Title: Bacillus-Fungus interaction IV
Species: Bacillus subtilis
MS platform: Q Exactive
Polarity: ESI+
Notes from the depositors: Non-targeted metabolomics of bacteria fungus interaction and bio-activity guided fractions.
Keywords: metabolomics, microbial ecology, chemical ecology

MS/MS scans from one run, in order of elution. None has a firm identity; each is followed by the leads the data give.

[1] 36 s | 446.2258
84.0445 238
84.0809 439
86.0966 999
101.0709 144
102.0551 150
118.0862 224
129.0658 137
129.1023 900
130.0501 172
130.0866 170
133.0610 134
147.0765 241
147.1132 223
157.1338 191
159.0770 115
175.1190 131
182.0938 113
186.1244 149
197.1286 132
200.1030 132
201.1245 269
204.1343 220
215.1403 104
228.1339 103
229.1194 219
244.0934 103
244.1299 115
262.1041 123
Low-mass fragments fit 157.1338 C8H17N2O+, 147.1132 C6H15N2O2+, 147.0765 C5H11N2O3+, 129.1023 C6H13N2O+, 118.0862 C5H12NO2+, 86.0966 C5H12N+, 84.0809 C5H10N+, 84.0445 C4H6NO+. Commonly read as 86.0966 (leucine or isoleucine immonium), 84.0809 (lysine or pipecolate immonium), 84.0445 (glutamate or glutamine fragment), though other structures fit. No formula scored well. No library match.

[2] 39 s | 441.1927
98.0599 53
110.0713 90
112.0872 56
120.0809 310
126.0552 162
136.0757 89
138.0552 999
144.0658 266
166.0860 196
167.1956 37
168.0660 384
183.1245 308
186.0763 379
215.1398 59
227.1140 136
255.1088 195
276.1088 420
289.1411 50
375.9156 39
Low-mass fragments fit 168.0660 C8H10NO3+, 144.0658 C6H10NO3+, 138.0552 C7H8NO2+, 136.0757 C8H10NO+, 126.0552 C6H8NO2+, 120.0809 C8H10N+, 112.0872 C5H10N3+, 110.0713 C5H8N3+. Commonly read as 120.0809 (phenylalanine immonium), though other structures fit. No formula scored well. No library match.

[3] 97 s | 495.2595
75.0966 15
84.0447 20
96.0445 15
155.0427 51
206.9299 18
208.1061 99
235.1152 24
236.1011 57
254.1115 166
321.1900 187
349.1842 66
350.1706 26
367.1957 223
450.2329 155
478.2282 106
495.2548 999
Low-mass fragments fit 96.0445 C5H6NO+, 84.0447 C4H6NO+. No formula scored well. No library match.

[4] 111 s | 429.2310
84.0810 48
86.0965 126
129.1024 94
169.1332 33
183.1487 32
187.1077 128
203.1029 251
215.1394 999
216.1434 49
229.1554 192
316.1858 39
Low-mass fragments fit 129.1024 C6H13N2O+, 86.0965 C5H12N+. No formula scored well. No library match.

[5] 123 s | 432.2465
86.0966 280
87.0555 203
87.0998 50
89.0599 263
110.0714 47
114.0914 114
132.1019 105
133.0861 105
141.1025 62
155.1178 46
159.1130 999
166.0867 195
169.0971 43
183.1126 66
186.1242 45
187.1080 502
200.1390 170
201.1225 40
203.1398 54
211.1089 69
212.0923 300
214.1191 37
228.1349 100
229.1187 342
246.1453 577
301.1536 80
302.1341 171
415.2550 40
Tentative composition C18H34N5O7+. This spectrum alone may not be enough to confirm it. Estimated probability 0.53.

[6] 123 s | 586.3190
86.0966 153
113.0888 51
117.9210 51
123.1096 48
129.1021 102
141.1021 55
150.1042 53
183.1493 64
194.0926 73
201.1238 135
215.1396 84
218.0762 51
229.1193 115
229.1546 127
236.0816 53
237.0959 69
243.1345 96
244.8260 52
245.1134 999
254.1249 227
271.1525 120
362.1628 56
Low-mass fragments fit 141.1021 C7H13N2O+, 129.1021 C6H13N2O+, 86.0966 C5H12N+. Commonly read as 86.0966 (leucine or isoleucine immonium), though other structures fit. No formula scored well. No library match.

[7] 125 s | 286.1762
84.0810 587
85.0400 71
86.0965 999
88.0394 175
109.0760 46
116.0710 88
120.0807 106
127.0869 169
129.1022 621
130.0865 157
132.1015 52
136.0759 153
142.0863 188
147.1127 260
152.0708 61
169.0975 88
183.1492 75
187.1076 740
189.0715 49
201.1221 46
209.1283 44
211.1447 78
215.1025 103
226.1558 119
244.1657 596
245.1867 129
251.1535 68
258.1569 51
Losses from the precursor: C2H2O to 244.1657, C2H4O2 to 226.1558. Fragment formulas: 244.1657 C11H22N3O3+, 187.1076 C8H15N2O3+, 147.1127 C6H15N2O2+, 129.1022 C6H13N2O+, 86.0965 C5H12N+, 84.0810 C5H10N+. Likely formula C13H23N3O4 ([M+H]+, ion C13H24N3O4+). Likely class: Carboxylic acids and derivatives. Estimated probability 0.79.

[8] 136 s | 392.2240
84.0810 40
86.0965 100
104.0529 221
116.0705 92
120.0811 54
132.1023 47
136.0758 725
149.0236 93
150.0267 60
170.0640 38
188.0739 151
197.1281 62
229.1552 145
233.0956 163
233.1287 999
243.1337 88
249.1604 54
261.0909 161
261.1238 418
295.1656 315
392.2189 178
Low-mass fragments fit 136.0758 C8H10NO+, 120.0811 C8H10N+, 116.0705 C5H10NO2+, 86.0965 C5H12N+. Commonly read as 136.0758 (tyrosine immonium), though other structures fit. No formula scored well. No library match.

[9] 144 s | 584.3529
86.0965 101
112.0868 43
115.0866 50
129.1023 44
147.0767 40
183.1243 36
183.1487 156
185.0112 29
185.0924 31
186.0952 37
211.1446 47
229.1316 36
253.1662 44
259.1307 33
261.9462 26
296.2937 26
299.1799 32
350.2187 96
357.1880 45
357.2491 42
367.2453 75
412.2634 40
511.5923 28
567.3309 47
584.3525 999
Low-mass fragments fit 147.0767 C5H11N2O3+, 129.1023 C6H13N2O+, 115.0866 C5H11N2O+, 112.0868 C5H10N3+, 86.0965 C5H12N+. Commonly read as 86.0965 (leucine or isoleucine immonium), though other structures fit. No formula scored well. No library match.

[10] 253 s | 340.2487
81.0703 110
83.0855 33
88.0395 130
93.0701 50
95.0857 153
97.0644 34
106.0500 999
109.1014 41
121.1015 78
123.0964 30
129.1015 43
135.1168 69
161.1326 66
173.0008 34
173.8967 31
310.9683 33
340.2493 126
Main product ions: 106.0500 C3H8NO3+, 95.0857 C7H11+. Likely formula C19H33NO4 ([M+H]+, ion C19H34NO4+). Estimated probability 0.82.

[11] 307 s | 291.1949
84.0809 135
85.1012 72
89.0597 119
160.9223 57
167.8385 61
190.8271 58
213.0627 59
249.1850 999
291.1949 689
Losses from the precursor: C2H2O to 249.1850. Low-mass fragments fit 89.0597 C4H9O2+, 85.1012 C6H13+, 84.0809 C5H10N+. No formula scored well. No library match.

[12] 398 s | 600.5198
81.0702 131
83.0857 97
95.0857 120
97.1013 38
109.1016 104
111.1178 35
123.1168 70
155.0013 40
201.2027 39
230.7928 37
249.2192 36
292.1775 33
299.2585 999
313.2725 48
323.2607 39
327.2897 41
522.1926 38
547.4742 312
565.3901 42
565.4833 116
Losses from the precursor: H2O + NH3 to 565.4833. Fragment formulas: 547.4742 C35H63O4+, 299.2585 C18H35O3+, 95.0857 C7H11+, 81.0702 C6H9+. Tentative composition C35H70NO6+.
